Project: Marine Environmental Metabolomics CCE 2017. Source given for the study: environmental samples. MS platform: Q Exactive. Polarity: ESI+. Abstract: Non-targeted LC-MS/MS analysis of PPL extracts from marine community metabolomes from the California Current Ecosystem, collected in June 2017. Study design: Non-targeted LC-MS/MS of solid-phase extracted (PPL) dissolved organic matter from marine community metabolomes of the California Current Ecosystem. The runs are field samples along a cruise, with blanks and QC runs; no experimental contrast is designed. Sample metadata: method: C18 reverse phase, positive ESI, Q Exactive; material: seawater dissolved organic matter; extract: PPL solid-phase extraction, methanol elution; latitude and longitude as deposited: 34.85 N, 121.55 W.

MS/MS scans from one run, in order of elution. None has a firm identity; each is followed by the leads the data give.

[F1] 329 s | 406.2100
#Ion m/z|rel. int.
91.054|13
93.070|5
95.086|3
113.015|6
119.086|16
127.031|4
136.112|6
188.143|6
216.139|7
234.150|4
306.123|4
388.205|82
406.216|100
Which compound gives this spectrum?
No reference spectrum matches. No formula scored well. Fragments with one fitting formula: 136.112 C9H14N+, 119.086 C9H11+, 93.070 C7H9+, 91.054 C7H7+.

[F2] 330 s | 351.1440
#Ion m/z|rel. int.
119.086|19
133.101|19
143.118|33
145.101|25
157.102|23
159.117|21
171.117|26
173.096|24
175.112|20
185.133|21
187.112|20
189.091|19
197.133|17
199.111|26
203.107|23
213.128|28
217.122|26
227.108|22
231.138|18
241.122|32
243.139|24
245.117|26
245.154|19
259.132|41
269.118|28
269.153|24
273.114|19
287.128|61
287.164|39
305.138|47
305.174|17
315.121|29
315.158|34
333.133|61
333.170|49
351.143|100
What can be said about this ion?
Ion C18H23O7+, likely [M+H]+ of C18H22O7; structure open.
Fragment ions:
119.086: C9H11+
133.101: C10H13+
145.101: C11H13+
157.102: C12H13+
159.117: C12H15+
171.117: C13H15+
173.096: C12H13O+
175.112: C12H15O+
185.133: C14H17+
187.112: C13H15O+
189.091: C12H13O2+
197.133: C15H17+
199.111: C14H15O+
203.107: C13H15O2+
213.128: C15H17O+
217.122: C14H17O2+
227.108: C15H15O2+
231.138: C15H19O2+
241.122: C16H17O2+
243.139: C16H19O2+
245.117: C15H17O3+
245.154: C16H21O2+
259.132: C16H19O3+ loss of C2H4O4
269.118: C17H17O3+ loss of CH6O4
287.128: C17H19O4+ loss of CH2O2 + H2O
305.138: C17H21O5+ loss of CH2O2
333.133: C18H21O6+ loss of H2O
351.143: C18H23O7+ precursor

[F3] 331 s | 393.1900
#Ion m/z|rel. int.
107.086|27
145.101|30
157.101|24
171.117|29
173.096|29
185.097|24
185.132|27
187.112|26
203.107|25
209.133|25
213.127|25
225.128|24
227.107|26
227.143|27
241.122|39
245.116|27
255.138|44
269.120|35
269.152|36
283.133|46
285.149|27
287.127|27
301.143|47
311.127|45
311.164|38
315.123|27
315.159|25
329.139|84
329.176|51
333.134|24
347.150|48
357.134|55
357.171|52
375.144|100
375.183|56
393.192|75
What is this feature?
Ion C21H29O7+, likely [M+H]+ of C21H28O7; structure open.
Fragment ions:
107.086: C8H11+
145.101: C11H13+
157.101: C12H13+
171.117: C13H15+
173.096: C12H13O+
185.097: C13H13O+
185.132: C14H17+
187.112: C13H15O+
203.107: C13H15O2+
209.133: C16H17+
213.127: C15H17O+
225.128: C16H17O+
227.107: C15H15O2+
227.143: C16H19O+
241.122: C16H17O2+
245.116: C15H17O3+
255.138: C17H19O2+
283.133: C18H19O3+
285.149: C18H21O3+
287.127: C17H19O4+
301.143: C18H21O4+ loss of C3H8O3
311.127: C19H19O4+ loss of C2H10O3
311.164: C20H23O3+ loss of CH6O4
315.123: C18H19O5+ loss of C3H10O2
315.159: C19H23O4+ loss of C2H6O3
329.139: C19H21O5+ loss of C2H8O2
329.176: C20H25O4+ loss of CH2O2 + H2O
333.134: C18H21O6+ loss of C3H8O
347.150: C19H23O6+ loss of C2H6O
357.171: C21H25O5+ loss of 2 H2O
393.192: C21H29O7+ precursor

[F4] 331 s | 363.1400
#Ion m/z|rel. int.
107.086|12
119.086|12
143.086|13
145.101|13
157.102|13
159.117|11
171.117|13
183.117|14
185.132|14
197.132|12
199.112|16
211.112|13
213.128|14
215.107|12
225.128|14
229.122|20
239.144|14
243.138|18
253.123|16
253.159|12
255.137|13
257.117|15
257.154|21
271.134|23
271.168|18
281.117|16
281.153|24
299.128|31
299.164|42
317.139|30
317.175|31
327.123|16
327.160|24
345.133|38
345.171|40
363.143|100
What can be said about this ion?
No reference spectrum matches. No formula scored well. Fragments with one fitting formula: 171.117 C13H15+, 159.117 C12H15+, 157.102 C12H13+, 145.101 C11H13+, 143.086 C11H11+, 119.086 C9H11+, 107.086 C8H11+.

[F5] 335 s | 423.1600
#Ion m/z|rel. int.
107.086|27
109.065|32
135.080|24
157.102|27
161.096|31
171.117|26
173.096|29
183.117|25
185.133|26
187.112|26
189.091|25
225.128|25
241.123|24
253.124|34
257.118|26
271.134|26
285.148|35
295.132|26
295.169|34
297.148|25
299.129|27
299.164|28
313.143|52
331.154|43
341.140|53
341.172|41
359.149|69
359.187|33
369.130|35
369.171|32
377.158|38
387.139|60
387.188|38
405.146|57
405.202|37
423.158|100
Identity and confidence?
Probably not a sample metabolite as such: calcium adduct ion, CaC16H33NO7S+. A better scan would help confirm this.

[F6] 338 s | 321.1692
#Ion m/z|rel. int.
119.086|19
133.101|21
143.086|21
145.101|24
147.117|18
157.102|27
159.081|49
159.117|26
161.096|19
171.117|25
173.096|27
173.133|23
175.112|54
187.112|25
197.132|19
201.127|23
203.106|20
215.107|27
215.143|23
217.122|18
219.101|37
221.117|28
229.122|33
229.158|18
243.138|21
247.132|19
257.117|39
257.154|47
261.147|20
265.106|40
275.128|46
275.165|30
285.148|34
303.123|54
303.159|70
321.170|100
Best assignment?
Ion C18H25O5+, likely [M+H]+ of C18H24O5; structure open.
Fragment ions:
119.086: C9H11+
133.101: C10H13+
143.086: C11H11+
145.101: C11H13+
147.117: C11H15+
157.102: C12H13+
159.081: C11H11O+
159.117: C12H15+
161.096: C11H13O+
171.117: C13H15+
173.096: C12H13O+
173.133: C13H17+
175.112: C12H15O+
187.112: C13H15O+
197.132: C15H17+
201.127: C14H17O+
203.106: C13H15O2+
215.107: C14H15O2+
215.143: C15H19O+
217.122: C14H17O2+
219.101: C13H15O3+
221.117: C13H17O3+
229.122: C15H17O2+ loss of C3H8O3
229.158: C16H21O+ loss of C2H4O4
243.138: C16H19O2+ loss of C2H6O3
257.117: C16H17O3+ loss of C2H8O2
257.154: C17H21O2+ loss of CH2O2 + H2O
265.106: C14H17O5+ loss of C4H8
275.128: C16H19O4+ loss of C2H6O
275.165: C17H23O3+ loss of CH2O2
285.148: C18H21O3+ loss of 2 H2O
303.159: C18H23O4+ loss of H2O
321.170: C18H25O5+ precursor

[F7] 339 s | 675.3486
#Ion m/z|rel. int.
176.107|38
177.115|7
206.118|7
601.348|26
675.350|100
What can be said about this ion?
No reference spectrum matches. Tentative formulas, best first: C35H51N2O11+ (score 0.20, explains 84%). Neutral losses: C2H2O3 to 601.348.

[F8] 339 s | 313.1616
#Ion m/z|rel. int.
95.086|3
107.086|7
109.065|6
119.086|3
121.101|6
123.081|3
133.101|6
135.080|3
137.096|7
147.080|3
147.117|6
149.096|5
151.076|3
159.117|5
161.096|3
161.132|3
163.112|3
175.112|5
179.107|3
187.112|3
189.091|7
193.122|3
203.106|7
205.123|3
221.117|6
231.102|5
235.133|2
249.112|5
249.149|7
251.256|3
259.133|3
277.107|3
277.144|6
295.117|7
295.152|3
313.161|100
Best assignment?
Tentative composition C14H26NaO6+. Another ion of the same compound would help confirm this.
Fragment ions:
95.086: C7H11+
107.086: C8H11+
109.065: C7H9O+
119.086: C9H11+
121.101: C9H13+
123.081: C8H11O+
133.101: C10H13+
135.080: C9H11O+
137.096: C9H13O+
147.080: C10H11O+
147.117: C11H15+
149.096: C10H13O+
151.076: C9H11O2+
159.117: C12H15+
161.096: C11H13O+
161.132: C12H17+
163.112: C11H15O+
175.112: C12H15O+
179.107: C11H15O2+
187.112: C13H15O+
189.091: C12H13O2+
193.122: C12H17O2+
203.106: C13H15O2+
205.123: C13H17O2+
221.117: C13H17O3+ loss of CH9NaO3
235.133: C14H19O3+ loss of H7NaO3
295.152: C14H24NaO5+ loss of H2O
313.161: C14H26NaO6+ precursor

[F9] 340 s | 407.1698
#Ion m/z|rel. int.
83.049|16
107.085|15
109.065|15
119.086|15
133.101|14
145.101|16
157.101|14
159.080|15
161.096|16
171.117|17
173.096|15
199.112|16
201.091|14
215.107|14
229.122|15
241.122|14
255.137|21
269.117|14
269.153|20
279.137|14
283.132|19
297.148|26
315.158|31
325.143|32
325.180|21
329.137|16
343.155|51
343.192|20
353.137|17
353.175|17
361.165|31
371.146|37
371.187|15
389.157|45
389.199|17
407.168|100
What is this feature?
Ion C21H27O8+, likely [M+H]+ of C21H26O8; structure open.
Fragment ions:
83.049: C5H7O+
107.085: C8H11+
109.065: C7H9O+
119.086: C9H11+
133.101: C10H13+
145.101: C11H13+
157.101: C12H13+
159.080: C11H11O+
161.096: C11H13O+
171.117: C13H15+
173.096: C12H13O+
199.112: C14H15O+
201.091: C13H13O2+
215.107: C14H15O2+
229.122: C15H17O2+
241.122: C16H17O2+
255.137: C17H19O2+
269.117: C17H17O3+
279.137: C19H19O2+
283.132: C18H19O3+
297.148: C19H21O3+
315.158: C19H23O4+ loss of C2H4O4
325.143: C20H21O4+ loss of CH6O4
343.155: C20H23O5+ loss of CH2O2 + H2O
361.165: C20H25O6+ loss of CH2O2
407.168: C21H27O8+ precursor

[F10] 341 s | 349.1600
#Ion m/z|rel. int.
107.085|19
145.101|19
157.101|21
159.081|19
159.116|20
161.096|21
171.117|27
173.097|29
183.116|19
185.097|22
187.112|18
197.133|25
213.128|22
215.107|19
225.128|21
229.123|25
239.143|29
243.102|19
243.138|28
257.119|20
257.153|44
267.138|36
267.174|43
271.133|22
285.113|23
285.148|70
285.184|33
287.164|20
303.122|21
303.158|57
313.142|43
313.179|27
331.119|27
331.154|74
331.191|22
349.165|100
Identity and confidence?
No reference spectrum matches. No formula scored well. Fragments with one fitting formula: 171.117 C13H15+, 157.101 C12H13+, 145.101 C11H13+, 107.085 C8H11+.

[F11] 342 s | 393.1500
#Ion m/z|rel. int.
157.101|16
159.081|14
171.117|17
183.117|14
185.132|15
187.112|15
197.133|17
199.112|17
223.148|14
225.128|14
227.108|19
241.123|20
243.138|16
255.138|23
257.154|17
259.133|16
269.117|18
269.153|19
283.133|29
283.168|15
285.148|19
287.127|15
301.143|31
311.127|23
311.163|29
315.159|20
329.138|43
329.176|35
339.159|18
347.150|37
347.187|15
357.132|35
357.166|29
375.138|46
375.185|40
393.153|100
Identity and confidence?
Probably not a sample metabolite as such: calcium adduct ion, CaC15H31NO6S+.

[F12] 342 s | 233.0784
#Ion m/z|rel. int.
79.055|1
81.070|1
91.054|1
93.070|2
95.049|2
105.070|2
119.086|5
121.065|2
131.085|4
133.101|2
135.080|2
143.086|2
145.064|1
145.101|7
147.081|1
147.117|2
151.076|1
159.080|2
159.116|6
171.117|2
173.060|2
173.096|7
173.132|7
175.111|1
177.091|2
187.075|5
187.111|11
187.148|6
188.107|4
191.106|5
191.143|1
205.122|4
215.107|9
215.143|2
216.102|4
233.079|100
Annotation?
Ion C11H14NaO4+, likely [M+Na]+ of C11H14O4; structure open.

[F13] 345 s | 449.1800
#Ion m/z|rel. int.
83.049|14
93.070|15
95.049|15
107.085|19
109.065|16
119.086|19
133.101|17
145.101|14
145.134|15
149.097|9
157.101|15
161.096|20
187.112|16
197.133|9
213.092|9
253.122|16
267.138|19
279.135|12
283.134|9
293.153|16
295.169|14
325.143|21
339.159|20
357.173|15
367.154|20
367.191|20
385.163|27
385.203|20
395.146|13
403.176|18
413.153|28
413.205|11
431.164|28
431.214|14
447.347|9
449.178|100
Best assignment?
Tentative composition C23H29O9+.
Fragment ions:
83.049: C5H7O+
93.070: C7H9+
95.049: C6H7O+
107.085: C8H11+
109.065: C7H9O+
119.086: C9H11+
133.101: C10H13+
145.101: C11H13+
149.097: C10H13O+
157.101: C12H13+
161.096: C11H13O+
187.112: C13H15O+
197.133: C15H17+
213.092: C14H13O2+
253.122: C17H17O2+
267.138: C18H19O2+
283.134: C18H19O3+
293.153: C20H21O2+
295.169: C20H23O2+
325.143: C20H21O4+
339.159: C21H23O4+
367.154: C22H23O5+ loss of CH6O4
385.163: C22H25O6+ loss of CH2O2 + H2O
403.176: C22H27O7+ loss of CH2O2
449.178: C23H29O9+ precursor

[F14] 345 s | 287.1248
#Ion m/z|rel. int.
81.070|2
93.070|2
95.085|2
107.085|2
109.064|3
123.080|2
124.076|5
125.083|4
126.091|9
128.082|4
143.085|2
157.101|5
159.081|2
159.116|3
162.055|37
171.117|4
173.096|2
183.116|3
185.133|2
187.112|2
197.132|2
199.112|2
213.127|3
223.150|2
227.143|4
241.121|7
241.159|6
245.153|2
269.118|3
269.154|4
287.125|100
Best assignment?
Tentative composition C15H20NaO4+. The call may need more than this one scan.

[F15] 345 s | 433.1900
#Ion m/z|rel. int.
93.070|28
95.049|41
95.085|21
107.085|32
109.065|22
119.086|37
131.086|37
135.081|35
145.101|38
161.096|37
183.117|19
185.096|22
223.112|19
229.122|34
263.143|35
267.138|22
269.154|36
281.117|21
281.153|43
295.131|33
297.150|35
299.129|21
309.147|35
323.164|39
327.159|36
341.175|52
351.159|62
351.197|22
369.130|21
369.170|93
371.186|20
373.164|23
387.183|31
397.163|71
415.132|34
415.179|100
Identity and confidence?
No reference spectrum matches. No formula scored well. Neutral losses: H2O to 415.179. Fragments with one fitting formula: 145.101 C11H13+, 135.081 C9H11O+, 131.086 C10H11+, 119.086 C9H11+, 109.065 C7H9O+, 107.085 C8H11+, 95.085 C7H11+, 95.049 C6H7O+, 93.070 C7H9+.

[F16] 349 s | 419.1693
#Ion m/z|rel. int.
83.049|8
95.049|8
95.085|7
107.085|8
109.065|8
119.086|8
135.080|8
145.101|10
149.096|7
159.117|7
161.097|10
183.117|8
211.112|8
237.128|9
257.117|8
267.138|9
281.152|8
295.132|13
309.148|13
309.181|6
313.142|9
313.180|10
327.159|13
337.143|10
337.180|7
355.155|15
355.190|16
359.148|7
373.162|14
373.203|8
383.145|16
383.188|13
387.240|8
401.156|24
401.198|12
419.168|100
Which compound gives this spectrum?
Ion formula C22H27O8+; adduct and structure open. A better scan would help confirm this.
Fragment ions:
83.049: C5H7O+
95.049: C6H7O+
95.085: C7H11+
107.085: C8H11+
109.065: C7H9O+
119.086: C9H11+
135.080: C9H11O+
145.101: C11H13+
149.096: C10H13O+
159.117: C12H15+
161.097: C11H13O+
183.117: C14H15+
211.112: C15H15O+
237.128: C17H17O+
257.117: C16H17O3+
267.138: C18H19O2+
295.132: C19H19O3+
309.148: C20H21O3+
313.180: C20H25O3+
327.159: C20H23O4+ loss of C2H4O4
337.143: C21H21O4+ loss of CH6O4
355.155: C21H23O5+ loss of CH2O2 + H2O
359.148: C20H23O6+ loss of C2H4O2
419.168: C22H27O8+ precursor
